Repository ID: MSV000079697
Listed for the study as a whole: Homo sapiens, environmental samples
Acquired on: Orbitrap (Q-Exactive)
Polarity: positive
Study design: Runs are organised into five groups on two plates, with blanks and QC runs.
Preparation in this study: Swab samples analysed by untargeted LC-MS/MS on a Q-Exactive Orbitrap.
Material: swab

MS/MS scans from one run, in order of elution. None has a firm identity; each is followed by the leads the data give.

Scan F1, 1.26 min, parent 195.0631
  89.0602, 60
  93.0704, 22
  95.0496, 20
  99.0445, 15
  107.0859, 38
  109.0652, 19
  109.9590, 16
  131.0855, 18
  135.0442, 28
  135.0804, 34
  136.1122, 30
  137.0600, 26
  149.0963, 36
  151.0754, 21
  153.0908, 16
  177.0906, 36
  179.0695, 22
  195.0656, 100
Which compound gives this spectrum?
C10H11O4+; most likely C10H10O4 as [M+H]+. No structure assigned.

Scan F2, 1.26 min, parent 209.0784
  89.0603, 38 (C4H9O2+)
  93.0704, 18 (C7H9+)
  95.0496, 28 (C6H7O+)
  99.0445, 19 (C5H7O2+)
  103.0757, 53 (C5H11O2+)
  107.0860, 17 (C8H11+)
  109.0651, 34 (C7H9O+)
  121.0651, 33 (C8H9O+ (CH5NaO3 lost))
  123.0807, 18
  136.0757, 23
  137.0597, 15 (C8H9O2+ (CH5NaO2 lost))
  148.1119, 19
  149.0596, 34 (C9H9O2+ (H5NaO2 lost))
  149.0960, 33
  151.0753, 43 (C9H11O2+ (H3NaO2 lost))
  164.0703, 17
  167.0702, 17 (C9H11O3+ (H3NaO lost))
  209.0784, 100 (C9H14NaO4+ precursor)
Annotation?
C9H14NaO4+; most likely C9H14O4 as [M+Na]+. No structure assigned. A better scan would help confirm this.

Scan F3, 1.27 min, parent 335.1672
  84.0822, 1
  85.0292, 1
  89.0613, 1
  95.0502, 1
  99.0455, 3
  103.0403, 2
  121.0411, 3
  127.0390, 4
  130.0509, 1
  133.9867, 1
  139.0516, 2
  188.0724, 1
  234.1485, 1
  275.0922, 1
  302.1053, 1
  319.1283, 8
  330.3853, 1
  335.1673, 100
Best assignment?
The ion is C13H28NaO8+. Another ion of the same compound would help confirm this.

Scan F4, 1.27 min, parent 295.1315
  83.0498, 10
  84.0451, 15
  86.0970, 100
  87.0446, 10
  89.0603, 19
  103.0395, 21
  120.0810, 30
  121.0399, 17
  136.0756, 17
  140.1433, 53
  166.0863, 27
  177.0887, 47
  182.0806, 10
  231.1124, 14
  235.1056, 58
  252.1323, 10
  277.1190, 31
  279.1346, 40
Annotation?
Small ions: 140.1433 C9H18N+, 120.0810 C8H10N+, 103.0395 C4H7O3+, 89.0603 C4H9O2+, 87.0446 C4H7O2+, 86.0970 C5H12N+, 84.0451 C4H6NO+, 83.0498 C5H7O+. Possible markers: 120.0810 (phenylalanine immonium), 89.0603 (polyethylene glycol unit), 86.0970 (leucine or isoleucine immonium).

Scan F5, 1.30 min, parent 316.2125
  84.0813, 55 (C5H10N+)
  86.0970, 9 (C5H12N+)
  87.0445, 13 (C4H7O2+)
  98.0969, 12 (C6H12N+)
  116.0709, 24 (C5H10NO2+)
  128.0707, 36 (C6H10NO2+)
  130.0863, 27 (C6H12NO2+)
  142.0863, 13 (C7H12NO2+)
  159.0669, 17
  159.0782, 7
  176.0915, 24 (C7H14NO4+)
  203.1022, 22
  214.1438, 12 (C11H20NO3+)
  216.1230, 80 (C10H18NO4+)
  217.1264, 11
  254.1750, 8 (C14H24NO3+ (C2H6O2 lost))
  300.1913, 12
  316.2115, 100 (C16H30NO5+ precursor)
Best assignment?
C16H30NO5+; most likely C16H29NO5 as [M+H]+. No structure assigned. A better scan would help confirm this.
Chance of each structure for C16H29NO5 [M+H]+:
  COC(=O)CCC(=O)OCCN1C(C)(C)CC(O)CC1(C)C: 28%
  C=C(CC(=O)OC)OOCCN1C(C)(C)CC(O)CC1(C)C: 13%
  other: 59%

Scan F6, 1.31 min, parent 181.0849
  93.0703, 34 (C7H9+ (C3H4O3 lost))
  95.0496, 30 (C6H7O+ (C4H6O2 lost))
  99.0444, 33 (C5H7O2+ (C5H6O lost))
  113.9639, 84
  121.0649, 28 (C8H9O+ (C2H4O2 lost))
  123.0443, 33 (C7H7O2+ (C3H6O lost))
  123.0806, 66
  124.0507, 78
  131.9742, 39
  135.0805, 26 (C9H11O+ (CH2O2 lost))
  136.0756, 32
  141.9584, 19
  142.0611, 39
  159.9690, 23
  163.0752, 22 (C10H11O2+ (H2O lost))
  165.0546, 17 (C9H9O3+ (CH4 lost))
  165.0909, 25
  181.0864, 100 (C10H13O3+ precursor)
What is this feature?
C10H13O3+; most likely C10H12O3 as [M+H]+. No structure assigned.

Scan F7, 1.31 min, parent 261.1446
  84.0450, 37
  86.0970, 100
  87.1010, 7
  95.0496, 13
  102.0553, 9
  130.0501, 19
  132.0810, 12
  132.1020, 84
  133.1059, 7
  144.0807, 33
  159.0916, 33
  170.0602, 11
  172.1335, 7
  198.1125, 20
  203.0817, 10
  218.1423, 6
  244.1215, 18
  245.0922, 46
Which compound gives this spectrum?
Losses from the precursor: C5H7NO3 to 132.1020. Small ions: 172.1335 C9H18NO2+, 132.1020 C6H14NO2+, 130.0501 C5H8NO3+, 102.0553 C4H8NO2+, 95.0496 C6H7O+, 86.0970 C5H12N+, 84.0450 C4H6NO+. Possible markers: 86.0970 (leucine or isoleucine immonium), 84.0450 (glutamate or glutamine fragment).

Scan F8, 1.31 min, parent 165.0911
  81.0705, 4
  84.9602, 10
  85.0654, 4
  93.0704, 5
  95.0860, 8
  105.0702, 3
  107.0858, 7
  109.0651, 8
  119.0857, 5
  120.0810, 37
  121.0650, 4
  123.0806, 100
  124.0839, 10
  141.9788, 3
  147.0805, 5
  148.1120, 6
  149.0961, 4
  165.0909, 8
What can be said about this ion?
Small ions: 120.0810 C8H10N+, 109.0651 C7H9O+, 107.0858 C8H11+, 95.0860 C7H11+, 93.0704 C7H9+. Possible markers: 120.0810 (phenylalanine immonium).

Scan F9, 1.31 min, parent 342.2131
  86.0977, 23
  87.0446, 75 (C4H7O2+)
  89.0602, 61 (C4H9O2+)
  97.0294, 20 (C5H5O2+)
  103.0393, 80 (C4H7O3+)
  105.0340, 38 (C7H5O+)
  110.0726, 27
  115.0880, 34
  116.0715, 18
  131.0719, 29
  133.0861, 54 (C6H13O3+)
  140.0684, 56
  156.0764, 39
  163.0752, 50 (C10H11O2+)
  173.0943, 35
  175.0987, 34 (C11H13NO+•)
  181.0492, 100 (C9H9O4+)
  297.1535, 75
What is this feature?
Ion formula probably C14H32NO8+. A better scan would help confirm this.

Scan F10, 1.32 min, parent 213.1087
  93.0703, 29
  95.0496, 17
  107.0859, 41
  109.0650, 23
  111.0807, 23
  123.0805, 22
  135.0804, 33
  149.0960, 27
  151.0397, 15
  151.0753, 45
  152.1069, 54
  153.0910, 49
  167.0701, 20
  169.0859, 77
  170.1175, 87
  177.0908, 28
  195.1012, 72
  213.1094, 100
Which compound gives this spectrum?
Unknown.

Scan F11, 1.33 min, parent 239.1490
  89.0602, 100 (C4H9O2+)
  93.0704, 11 (C7H9+)
  95.0495, 15 (C6H7O+)
  97.0653, 10 (C6H9O+)
  99.0445, 15 (C5H7O2+)
  109.0662, 15
  123.0806, 12
  133.0859, 46 (C6H13O3+)
  135.0809, 10 (C9H11O+)
  136.1126, 10
  139.0406, 10
  163.0760, 11
  165.0910, 10
  179.0698, 20
  181.0853, 18
  195.1252, 22
  221.0839, 15
  239.1511, 12 (C10H23O6+ precursor)
Best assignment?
Tentatively pentaethylene glycol, OCCOCCOCCOCCOCCO or a related isomer (C10H22O6, [M+H]+).
Chance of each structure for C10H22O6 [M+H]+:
  pentaethylene glycol, OCCOCCOCCOCCOCCO: 43%
  other: 57%

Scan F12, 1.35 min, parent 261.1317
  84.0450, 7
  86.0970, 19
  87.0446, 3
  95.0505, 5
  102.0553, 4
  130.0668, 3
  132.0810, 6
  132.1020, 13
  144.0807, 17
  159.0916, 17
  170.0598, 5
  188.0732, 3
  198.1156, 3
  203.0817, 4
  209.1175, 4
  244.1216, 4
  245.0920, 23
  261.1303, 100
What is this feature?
Small ions: 132.1020 C6H14NO2+, 132.0810 C9H10N+, 102.0553 C4H8NO2+, 86.0970 C5H12N+, 84.0450 C4H6NO+. Possible markers: 86.0970 (leucine or isoleucine immonium), 84.0450 (glutamate or glutamine fragment).

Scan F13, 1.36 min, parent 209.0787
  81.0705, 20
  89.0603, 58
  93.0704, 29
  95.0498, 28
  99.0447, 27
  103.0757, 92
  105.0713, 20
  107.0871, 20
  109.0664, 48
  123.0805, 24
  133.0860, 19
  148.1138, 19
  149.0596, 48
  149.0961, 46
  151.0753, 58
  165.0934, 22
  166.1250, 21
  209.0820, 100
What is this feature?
Small ions: 133.0860 C6H13O3+, 103.0757 C5H11O2+, 99.0447 C5H7O2+, 95.0498 C6H7O+, 93.0704 C7H9+, 89.0603 C4H9O2+, 81.0705 C6H9+. Possible markers: 133.0860 (polyethylene glycol unit), 89.0603 (polyethylene glycol unit).

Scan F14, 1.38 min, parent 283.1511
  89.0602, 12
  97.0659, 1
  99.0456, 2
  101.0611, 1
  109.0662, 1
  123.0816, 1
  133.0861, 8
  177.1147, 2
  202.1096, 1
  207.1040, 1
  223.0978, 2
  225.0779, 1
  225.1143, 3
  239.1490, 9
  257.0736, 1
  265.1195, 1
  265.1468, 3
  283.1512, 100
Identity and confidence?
Ion formula probably C13H24NaO5+. A better scan would help confirm this.

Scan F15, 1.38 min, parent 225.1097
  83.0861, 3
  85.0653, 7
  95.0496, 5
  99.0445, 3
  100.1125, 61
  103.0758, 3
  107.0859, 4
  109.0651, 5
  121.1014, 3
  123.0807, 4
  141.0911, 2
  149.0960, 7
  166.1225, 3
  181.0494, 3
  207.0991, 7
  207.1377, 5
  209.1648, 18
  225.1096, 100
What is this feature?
Ion formula probably C10H18NaO4+.

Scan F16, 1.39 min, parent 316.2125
  84.0814, 10 (C5H10N+)
  85.0654, 5 (C5H9O+)
  86.0970, 11 (C5H12N+)
  87.0446, 14 (C4H7O2+)
  99.0447, 6 (C5H7O2+)
  116.0709, 28 (C5H10NO2+)
  159.0669, 20
  159.0783, 6
  176.0916, 24 (C7H14NO4+)
  200.1028, 6
  214.1438, 22 (C11H20NO3+)
  216.1230, 87 (C10H18NO4+)
  217.1265, 14
  254.1747, 10 (C14H24NO3+ (C2H6O2 lost))
  299.1965, 6
  300.1055, 6
  300.1925, 5
  316.2117, 100 (C16H30NO5+ precursor)
What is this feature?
C16H30NO5+; most likely C16H29NO5 as [M+H]+. No structure assigned. A better scan would help confirm this.
Chance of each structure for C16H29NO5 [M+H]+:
  COC(=O)CCC(=O)OCCN1C(C)(C)CC(O)CC1(C)C: 28%
  C=C(CC(=O)OC)OOCCN1C(C)(C)CC(O)CC1(C)C: 13%
  other: 59%

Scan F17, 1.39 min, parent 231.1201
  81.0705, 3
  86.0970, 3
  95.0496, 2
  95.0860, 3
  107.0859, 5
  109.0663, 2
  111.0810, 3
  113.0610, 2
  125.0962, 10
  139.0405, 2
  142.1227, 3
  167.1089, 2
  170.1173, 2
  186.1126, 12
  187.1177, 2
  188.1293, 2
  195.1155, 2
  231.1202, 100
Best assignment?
Small ions: 107.0859 C8H11+, 95.0860 C7H11+, 81.0705 C6H9+.

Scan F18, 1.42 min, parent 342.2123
  86.0970, 48
  87.0454, 81
  89.0602, 70 (C4H9O2+)
  103.0396, 97 (C4H7O3+)
  104.1084, 32
  105.0351, 30
  110.0727, 32
  131.0721, 37
  133.0875, 65
  140.0681, 78
  156.0789, 28
  163.0759, 59 (C10H11O2+)
  173.0926, 78
  175.0985, 43 (C11H13NO+•)
  177.1145, 28 (C11H15NO+•)
  181.0496, 100 (C9H9O4+)
  182.0294, 43 (C4H8NO7+)
  297.1537, 81 (C12H25O8+ (C2H7N lost))
Which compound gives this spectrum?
The ion is C14H32NO8+. A better scan would help confirm this.

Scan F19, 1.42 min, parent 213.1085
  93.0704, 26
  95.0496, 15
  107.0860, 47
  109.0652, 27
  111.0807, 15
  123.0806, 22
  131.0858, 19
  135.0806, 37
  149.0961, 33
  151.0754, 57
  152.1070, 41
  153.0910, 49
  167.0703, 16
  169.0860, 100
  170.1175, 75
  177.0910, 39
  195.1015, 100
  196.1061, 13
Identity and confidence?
No annotation.

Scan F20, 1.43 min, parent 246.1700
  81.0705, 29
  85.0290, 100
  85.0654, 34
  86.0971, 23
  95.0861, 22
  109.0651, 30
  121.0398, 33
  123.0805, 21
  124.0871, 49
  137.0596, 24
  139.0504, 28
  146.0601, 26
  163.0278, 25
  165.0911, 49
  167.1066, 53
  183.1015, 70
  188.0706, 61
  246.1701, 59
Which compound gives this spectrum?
Ion formula probably C12H24NO4+.

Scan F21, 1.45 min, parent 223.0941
  93.0705, 2 (C7H9+)
  95.0497, 4 (C6H7O+)
  99.0445, 3 (C5H7O2+)
  107.0857, 2 (C8H11+)
  109.0651, 3 (C7H9O+)
  111.0807, 3 (C7H11O+)
  119.0858, 2 (C9H11+)
  121.0650, 2 (C8H9O+)
  121.1014, 2 (C9H13+)
  123.0806, 3
  149.0961, 3 (C10H13O+ (H3NaO3 lost))
  155.9748, 2
  165.0909, 2 (C10H13O2+ (H3NaO2 lost))
  177.0908, 1
  205.0836, 2 (C10H14NaO3+ (H2O lost))
  207.0991, 6
  207.1378, 3
  223.0940, 100 (C10H16NaO4+ precursor)
Annotation?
Ion formula probably C10H16NaO4+.

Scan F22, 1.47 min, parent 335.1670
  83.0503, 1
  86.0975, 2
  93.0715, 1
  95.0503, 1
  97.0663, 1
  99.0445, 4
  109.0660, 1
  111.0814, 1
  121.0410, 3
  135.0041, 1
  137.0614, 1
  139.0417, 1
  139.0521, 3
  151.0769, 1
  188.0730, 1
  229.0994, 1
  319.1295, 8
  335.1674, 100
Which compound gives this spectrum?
Small ions: 99.0445 C5H7O2+.

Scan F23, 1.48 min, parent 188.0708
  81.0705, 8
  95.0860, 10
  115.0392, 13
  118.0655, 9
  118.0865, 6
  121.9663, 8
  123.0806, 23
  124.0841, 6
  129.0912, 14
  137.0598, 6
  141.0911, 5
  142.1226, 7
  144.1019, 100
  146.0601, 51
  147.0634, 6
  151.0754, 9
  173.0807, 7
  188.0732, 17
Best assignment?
Ion formula probably C11H10NO2+. Some main peaks are unassigned, so the spectrum may be mixed.

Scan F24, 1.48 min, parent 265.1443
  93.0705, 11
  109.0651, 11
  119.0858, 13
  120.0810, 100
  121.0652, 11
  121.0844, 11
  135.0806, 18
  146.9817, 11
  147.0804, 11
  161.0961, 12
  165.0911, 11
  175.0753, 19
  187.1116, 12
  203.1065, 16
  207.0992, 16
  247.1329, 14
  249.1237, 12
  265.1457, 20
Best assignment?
Losses from the precursor: C6H10O4 to 119.0858. Small ions: 135.0806 C9H11O+, 121.0652 C8H9O+, 120.0810 C8H10N+, 119.0858 C9H11+, 109.0651 C7H9O+, 93.0705 C7H9+. Possible markers: 120.0810 (phenylalanine immonium).

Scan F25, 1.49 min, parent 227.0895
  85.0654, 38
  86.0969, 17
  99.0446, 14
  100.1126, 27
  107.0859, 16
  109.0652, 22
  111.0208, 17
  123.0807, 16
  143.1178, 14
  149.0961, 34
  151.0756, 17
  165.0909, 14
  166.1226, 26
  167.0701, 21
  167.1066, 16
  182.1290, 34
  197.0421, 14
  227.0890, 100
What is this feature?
Small ions: 149.0961 C10H13O+, 99.0446 C5H7O2+, 85.0654 C5H9O+.
